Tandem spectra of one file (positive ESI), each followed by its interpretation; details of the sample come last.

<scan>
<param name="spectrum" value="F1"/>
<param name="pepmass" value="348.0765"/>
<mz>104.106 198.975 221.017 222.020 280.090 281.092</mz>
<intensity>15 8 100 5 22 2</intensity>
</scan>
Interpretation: Tentative formulas, best first: C10H24NO6P2S+, score 0.13. Fragments with one fitting formula: 104.106 C5H14NO+. Eluted at 0.2 min.

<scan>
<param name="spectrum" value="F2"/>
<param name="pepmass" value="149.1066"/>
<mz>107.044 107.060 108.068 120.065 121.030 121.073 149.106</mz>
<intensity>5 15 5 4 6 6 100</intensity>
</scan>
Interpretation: Likely formula C9H12N2 ([M+H]+, ion C9H13N2+). Eluted at 0.9 min.

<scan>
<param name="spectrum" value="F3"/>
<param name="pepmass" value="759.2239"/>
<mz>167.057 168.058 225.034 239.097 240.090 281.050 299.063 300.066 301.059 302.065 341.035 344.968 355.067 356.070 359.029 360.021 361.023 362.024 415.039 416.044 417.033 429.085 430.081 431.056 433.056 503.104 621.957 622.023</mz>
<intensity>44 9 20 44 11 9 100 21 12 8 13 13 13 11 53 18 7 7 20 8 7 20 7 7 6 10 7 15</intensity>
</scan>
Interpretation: Reads as siloxane background ion. (p = 0.95). Eluted at 1.0 min.

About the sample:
Source given for the study: animalia
Acquired on: maXis
Preparation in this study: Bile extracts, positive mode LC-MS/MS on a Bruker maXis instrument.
Method: positive mode LC-MS/MS, maXis
Material: bile
Study: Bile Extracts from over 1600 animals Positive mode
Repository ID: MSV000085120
